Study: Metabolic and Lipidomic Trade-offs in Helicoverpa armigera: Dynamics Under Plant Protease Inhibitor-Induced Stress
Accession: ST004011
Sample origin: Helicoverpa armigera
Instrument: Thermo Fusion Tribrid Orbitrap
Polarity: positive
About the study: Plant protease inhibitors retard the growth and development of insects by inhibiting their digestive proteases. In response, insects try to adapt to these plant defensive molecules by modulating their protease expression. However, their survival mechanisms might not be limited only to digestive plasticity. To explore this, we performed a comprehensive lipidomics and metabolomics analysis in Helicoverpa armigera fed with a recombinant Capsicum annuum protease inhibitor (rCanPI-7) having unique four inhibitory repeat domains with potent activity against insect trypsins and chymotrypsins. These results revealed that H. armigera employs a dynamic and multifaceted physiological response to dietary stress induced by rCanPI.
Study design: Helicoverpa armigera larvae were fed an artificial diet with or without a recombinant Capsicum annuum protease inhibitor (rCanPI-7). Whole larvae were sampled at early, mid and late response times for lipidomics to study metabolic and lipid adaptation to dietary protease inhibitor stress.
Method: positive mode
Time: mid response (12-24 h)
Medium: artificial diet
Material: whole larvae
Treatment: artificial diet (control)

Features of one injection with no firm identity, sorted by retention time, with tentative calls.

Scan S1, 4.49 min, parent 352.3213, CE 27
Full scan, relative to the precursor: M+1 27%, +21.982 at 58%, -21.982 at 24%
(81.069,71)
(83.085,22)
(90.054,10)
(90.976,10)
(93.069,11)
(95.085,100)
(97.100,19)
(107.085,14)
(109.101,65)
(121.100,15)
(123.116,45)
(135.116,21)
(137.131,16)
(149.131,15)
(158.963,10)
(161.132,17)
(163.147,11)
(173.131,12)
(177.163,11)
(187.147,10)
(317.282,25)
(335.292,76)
Tentatively the lipid FA 22:3 (C22H38O2, [M+NH4]+).
Peak formulas, by exact mass: 335.292 C22H39O2+; 317.282 C22H37O+; 187.147 C14H19+; 177.163 C13H21+; 173.131 C13H17+; 163.147 C12H19+; 161.132 C12H17+; 149.131 C11H17+; 137.131 C10H17+; 135.116 C10H15+; 123.116 C9H15+; 121.100 C9H13+; 109.101 C8H13+; 107.085 C8H11+; 97.100 C7H13+; 95.085 C7H11+; 93.069 C7H9+; 83.085 C6H11+; 81.069 C6H9+

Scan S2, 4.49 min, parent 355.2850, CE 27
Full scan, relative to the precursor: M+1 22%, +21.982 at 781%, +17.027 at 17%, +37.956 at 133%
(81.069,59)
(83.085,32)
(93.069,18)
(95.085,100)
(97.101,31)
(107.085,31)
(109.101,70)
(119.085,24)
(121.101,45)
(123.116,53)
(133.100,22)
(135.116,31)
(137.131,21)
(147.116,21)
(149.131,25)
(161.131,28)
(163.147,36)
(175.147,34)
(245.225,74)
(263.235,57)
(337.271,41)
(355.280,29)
C21H39O4+; most likely C21H38O4 as [M+H]+. No structure assigned.
Peak formulas, by exact mass: 355.280 C21H39O4+ (precursor); 337.271 C21H37O3+; 263.235 C18H31O+; 245.225 C18H29+; 175.147 C13H19+; 163.147 C12H19+; 161.131 C12H17+; 149.131 C11H17+; 147.116 C11H15+; 137.131 C10H17+; 135.116 C10H15+; 133.100 C10H13+; 123.116 C9H15+; 121.101 C9H13+; 119.085 C9H11+; 109.101 C8H13+; 107.085 C8H11+; 97.101 C7H13+; 95.085 C7H11+; 93.069 C7H9+; 83.085 C6H11+; 81.069 C6H9+

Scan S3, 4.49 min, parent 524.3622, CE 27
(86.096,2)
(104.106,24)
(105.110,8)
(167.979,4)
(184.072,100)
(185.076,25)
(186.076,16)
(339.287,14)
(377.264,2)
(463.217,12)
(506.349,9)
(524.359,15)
The ion is C26H53NO7P+. The selected precursor is its M+2 isotope peak. The spectrum may be mixed.

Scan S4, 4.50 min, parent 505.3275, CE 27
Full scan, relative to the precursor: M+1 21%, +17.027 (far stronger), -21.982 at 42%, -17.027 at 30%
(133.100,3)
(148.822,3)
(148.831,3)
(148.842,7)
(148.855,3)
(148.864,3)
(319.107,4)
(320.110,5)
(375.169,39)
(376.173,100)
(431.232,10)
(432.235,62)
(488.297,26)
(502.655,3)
Ion formula probably C26H50O7P+. This ion alone may not settle the call. Much of the strong signal is not assigned to this ion.

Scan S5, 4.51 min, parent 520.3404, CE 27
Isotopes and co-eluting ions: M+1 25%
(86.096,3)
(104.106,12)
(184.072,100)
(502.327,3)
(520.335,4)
C26H51NO7P+; most likely C26H50NO7P as [M+H]+. No structure assigned. Class: Glycerophospholipids.
Peak formulas, by exact mass: 520.335 C26H51NO7P+ (precursor); 184.072 C5H15NO4P+; 104.106 C5H14NO+

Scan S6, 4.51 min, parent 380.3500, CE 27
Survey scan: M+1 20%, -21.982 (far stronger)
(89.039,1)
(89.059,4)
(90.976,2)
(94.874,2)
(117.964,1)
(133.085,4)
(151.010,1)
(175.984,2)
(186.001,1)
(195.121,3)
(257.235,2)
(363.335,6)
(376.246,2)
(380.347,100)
The ion is C22H47NNaO2+. This ion alone may not settle the call.

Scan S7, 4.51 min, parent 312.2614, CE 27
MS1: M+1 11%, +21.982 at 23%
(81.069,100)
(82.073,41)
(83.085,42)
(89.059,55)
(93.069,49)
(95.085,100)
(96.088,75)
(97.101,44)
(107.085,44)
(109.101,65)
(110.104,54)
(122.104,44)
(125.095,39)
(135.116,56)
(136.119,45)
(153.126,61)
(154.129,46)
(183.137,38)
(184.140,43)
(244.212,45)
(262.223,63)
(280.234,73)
The ion is C19H35O3+. The selected precursor is its M+1 isotope peak.

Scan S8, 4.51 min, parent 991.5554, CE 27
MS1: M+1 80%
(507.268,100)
[2M+Na]+ of C29H40O6; a weak lead is CCCc1ccc(C2OC(C(O)CO)C3OC(c4ccc(CCC)cc4)OC(CCC)C3O2)cc1 or something close to it. This ion alone may not settle the call.
Peak formulas, by exact mass: 507.268 C29H40NaO6+

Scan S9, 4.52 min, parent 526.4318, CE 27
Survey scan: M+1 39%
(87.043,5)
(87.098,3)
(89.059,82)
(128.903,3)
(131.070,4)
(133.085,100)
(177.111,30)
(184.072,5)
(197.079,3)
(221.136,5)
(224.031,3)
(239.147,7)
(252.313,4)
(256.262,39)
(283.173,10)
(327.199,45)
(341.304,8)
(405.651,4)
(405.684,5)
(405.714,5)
Ion formula probably C27H60NO8+. Class: Organooxygen compounds.
Peak formulas, by exact mass: 327.199 C14H31O8+; 283.173 C12H27O7+; 256.262 C16H34NO+; 239.147 C10H23O6+; 87.043 C4H7O2+

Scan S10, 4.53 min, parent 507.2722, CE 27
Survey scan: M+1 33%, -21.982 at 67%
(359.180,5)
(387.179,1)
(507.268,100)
[M+Na]+ of C29H40O6; best candidate, uncertain: CCCc1ccc(C2OC(C(O)CO)C3OC(c4ccc(CCC)cc4)OC(CCC)C3O2)cc1.
Peak formulas, by exact mass: 507.268 C29H40NaO6+ (precursor); 387.179 C22H27O6+; 359.180 C19H28NaO5+
Ranked candidates for C29H40O6 [M+Na]+: CCCc1ccc(C2OC(C(O)CO)C3OC(c4ccc(CCC)cc4)OC(CCC)C3O2)cc1, p=0.55; none of these, p=0.45

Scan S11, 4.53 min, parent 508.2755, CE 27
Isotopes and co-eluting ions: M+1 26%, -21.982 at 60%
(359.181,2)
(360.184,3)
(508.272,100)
[M+Na]+ of C29H40O6; best candidate, uncertain: CCCc1ccc(C2OC(C(O)CO)C3OC(c4ccc(CCC)cc4)OC(CCC)C3O2)cc1. The selected precursor is its M+1 isotope peak.

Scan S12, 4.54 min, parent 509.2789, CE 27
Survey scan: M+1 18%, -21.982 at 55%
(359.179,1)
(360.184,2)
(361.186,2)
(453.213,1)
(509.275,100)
Ion formula probably C29H40NaO6+. The selected precursor is its M+2 isotope peak.

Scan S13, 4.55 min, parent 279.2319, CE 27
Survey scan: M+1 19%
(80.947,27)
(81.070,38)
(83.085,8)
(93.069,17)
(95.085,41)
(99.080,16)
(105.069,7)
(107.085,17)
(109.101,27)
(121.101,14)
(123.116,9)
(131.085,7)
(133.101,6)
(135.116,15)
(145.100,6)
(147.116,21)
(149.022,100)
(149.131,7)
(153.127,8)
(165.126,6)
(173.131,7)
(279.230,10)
The ion is C18H31O2+. Class: Fatty Acyls.
Peak formulas, by exact mass: 279.230 C18H31O2+ (precursor); 165.126 C11H17O+; 153.127 C10H17O+; 149.131 C11H17+; 147.116 C11H15+; 145.100 C11H13+; 135.116 C10H15+; 133.101 C10H13+; 131.085 C10H11+; 123.116 C9H15+; 121.101 C9H13+; 109.101 C8H13+; 107.085 C8H11+; 105.069 C8H9+; 99.080 C6H11O+; 95.085 C7H11+; 93.069 C7H9+; 83.085 C6H11+; 81.070 C6H9+

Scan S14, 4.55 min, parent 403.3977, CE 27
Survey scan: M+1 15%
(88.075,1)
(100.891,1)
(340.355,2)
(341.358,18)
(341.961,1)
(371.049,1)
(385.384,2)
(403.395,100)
The ion is C24H52NO3+. The selected precursor is its M+1 isotope peak.

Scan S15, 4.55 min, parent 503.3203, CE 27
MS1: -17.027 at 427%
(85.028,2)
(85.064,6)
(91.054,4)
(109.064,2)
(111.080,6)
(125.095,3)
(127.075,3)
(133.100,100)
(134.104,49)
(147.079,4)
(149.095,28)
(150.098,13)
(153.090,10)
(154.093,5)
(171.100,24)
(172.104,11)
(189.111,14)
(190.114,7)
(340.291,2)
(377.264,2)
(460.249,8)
[M+NH4]+ of C29H40O6, probably CCCc1ccc(C2OC(C(O)CO)C3OC(c4ccc(CCC)cc4)OC(CCC)C3O2)cc1. Class: Benzene and substituted derivatives. The selected precursor is its M+1 isotope peak.

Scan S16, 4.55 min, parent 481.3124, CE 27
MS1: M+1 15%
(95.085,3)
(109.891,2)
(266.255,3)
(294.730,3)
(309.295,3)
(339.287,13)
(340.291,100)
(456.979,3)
The ion is C23H47NO7P+. The selected precursor is its M+1 isotope peak.

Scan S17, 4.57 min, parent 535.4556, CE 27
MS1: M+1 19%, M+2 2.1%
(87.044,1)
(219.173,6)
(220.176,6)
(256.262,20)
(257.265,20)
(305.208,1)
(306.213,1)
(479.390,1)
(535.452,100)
Ion formula probably C33H60NO4+. The selected precursor is its M+1 isotope peak.

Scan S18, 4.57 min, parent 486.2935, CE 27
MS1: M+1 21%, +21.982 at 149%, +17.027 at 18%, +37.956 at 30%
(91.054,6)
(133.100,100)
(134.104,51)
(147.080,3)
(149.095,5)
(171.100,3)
[M+H]+ of C29H40O6; best candidate, uncertain: CCCc1ccc(C2OC(C(O)CO)C3OC(c4ccc(CCC)cc4)OC(CCC)C3O2)cc1. Class: Benzene and substituted derivatives. The selected precursor is its M+1 isotope peak.

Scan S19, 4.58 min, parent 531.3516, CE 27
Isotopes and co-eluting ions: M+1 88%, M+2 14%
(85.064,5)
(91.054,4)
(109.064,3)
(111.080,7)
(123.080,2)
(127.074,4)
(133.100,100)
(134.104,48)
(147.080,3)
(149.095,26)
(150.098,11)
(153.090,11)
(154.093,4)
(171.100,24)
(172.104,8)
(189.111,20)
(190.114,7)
Ion formula probably C31H48NO6+. The selected precursor is its M+1 isotope peak.

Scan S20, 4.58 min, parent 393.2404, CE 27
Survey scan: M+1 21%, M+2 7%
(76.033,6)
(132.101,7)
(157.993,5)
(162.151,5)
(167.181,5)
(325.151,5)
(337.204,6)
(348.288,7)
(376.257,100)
The ion is C21H38KO4+. This ion alone may not settle the call. Much of the strong signal is not assigned to this ion.

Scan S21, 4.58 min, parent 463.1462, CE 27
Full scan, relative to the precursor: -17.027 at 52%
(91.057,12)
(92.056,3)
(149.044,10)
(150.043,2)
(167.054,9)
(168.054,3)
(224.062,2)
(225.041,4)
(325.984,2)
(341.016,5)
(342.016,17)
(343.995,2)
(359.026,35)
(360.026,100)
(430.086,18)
Likely siloxane background ion.

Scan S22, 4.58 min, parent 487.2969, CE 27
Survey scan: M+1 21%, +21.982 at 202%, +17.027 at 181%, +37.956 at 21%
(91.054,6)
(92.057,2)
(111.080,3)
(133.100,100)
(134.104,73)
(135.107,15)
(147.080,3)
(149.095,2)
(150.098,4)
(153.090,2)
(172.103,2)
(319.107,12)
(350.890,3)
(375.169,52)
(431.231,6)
The ion is C29H41O6+. The selected precursor is its M+2 isotope peak.
